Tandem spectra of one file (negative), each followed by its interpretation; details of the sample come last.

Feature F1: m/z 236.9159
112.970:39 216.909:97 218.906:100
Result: Likely inorganic or metal-containing ion. A better scan would help confirm this. Confidence 0.78. Retention 11.6 min.

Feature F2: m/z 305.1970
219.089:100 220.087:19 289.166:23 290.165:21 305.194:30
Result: Tentative composition C15H29O6-. A better scan would help confirm this. Retention 10.7 min.

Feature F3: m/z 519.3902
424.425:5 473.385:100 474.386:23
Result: Losses from the precursor: CH2O2 to 473.385. Tentative composition C28H55O8-. Confidence 0.85. Retention 10.6 min.

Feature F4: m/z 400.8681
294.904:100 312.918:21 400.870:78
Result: Likely inorganic or metal-containing ion. A better scan would help confirm this. Confidence 0.78. Retention 12.0 min.

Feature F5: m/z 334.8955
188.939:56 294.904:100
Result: Likely inorganic or metal-containing ion. Confidence 0.80. Retention 11.9 min.

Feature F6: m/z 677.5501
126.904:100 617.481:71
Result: Likely inorganic or metal-containing ion. A better scan would help confirm this. Confidence 0.78. Retention 10.9 min.

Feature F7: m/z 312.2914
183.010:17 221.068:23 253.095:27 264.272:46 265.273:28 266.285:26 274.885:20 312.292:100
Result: Ion formula C19H38NO2-; adduct and structure open. A better scan would help confirm this. Retention 10.9 min.

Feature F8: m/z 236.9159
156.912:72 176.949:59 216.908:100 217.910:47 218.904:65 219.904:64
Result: Likely inorganic or metal-containing ion. A better scan would help confirm this. Confidence 0.78. Retention 11.6 min.

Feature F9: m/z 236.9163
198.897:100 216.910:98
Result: Likely inorganic or metal-containing ion. A better scan would help confirm this. Confidence 0.78. Retention 11.5 min.

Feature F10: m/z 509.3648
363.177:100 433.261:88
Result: Tentative composition C33H49O4-. A better scan would help confirm this. Much of the strong signal is not assigned to this ion. Retention 10.8 min.

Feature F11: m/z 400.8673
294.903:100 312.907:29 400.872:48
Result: Likely inorganic or metal-containing ion. A better scan would help confirm this. Confidence 0.78. Retention 11.9 min.

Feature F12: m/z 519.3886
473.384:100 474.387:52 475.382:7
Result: Losses from the precursor: CH2O2 to 473.384. Tentative composition C28H55O8-. Confidence 0.72. Retention 10.7 min.

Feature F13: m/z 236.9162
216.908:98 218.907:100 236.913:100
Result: Likely inorganic or metal-containing ion. A better scan would help confirm this. Confidence 0.78. Retention 11.6 min.

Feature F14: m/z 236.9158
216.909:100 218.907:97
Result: Likely inorganic or metal-containing ion. A better scan would help confirm this. Confidence 0.78. Retention 11.6 min.

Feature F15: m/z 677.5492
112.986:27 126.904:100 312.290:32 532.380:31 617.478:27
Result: Tentative composition C39H78ClO6-. Another ion of the same compound would help confirm this. Much of the strong signal is not assigned to this ion. Retention 10.8 min.

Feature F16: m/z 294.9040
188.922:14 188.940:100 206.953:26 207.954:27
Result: Likely inorganic or metal-containing ion. Confidence 0.80. Retention 11.9 min.

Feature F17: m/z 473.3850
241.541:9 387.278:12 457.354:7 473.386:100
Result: Tentative composition C27H53O6-. A better scan would help confirm this. Retention 10.6 min.

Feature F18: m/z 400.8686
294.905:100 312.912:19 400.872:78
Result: Likely inorganic or metal-containing ion. A better scan would help confirm this. Confidence 0.78. Retention 11.9 min.

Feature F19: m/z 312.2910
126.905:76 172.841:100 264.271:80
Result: Tentative composition C19H38NO2-. Much of the strong signal is not assigned to this ion. Retention 10.8 min.

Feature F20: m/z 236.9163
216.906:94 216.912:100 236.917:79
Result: Likely inorganic or metal-containing ion. A better scan would help confirm this. Confidence 0.78. Retention 11.6 min.

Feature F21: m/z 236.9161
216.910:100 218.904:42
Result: Likely inorganic or metal-containing ion. A better scan would help confirm this. Confidence 0.78. Retention 11.6 min.

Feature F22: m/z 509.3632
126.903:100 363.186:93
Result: Tentative composition C27H54ClO6-. Another ion of the same compound would help confirm this. Much of the strong signal is not assigned to this ion. Retention 10.8 min.

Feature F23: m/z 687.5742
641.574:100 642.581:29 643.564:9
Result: Likely inorganic or metal-containing ion. Confidence 0.80. Retention 10.6 min.

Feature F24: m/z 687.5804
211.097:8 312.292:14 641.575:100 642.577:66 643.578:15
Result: Likely inorganic or metal-containing ion. Confidence 0.80. Retention 10.8 min.

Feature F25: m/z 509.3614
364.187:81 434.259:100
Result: Tentative composition C33H49O4-. A better scan would help confirm this. Much of the strong signal is not assigned to this ion. Retention 10.8 min.

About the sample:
Acquired on: Bruker timsTOF
Run type: blank
Dataset: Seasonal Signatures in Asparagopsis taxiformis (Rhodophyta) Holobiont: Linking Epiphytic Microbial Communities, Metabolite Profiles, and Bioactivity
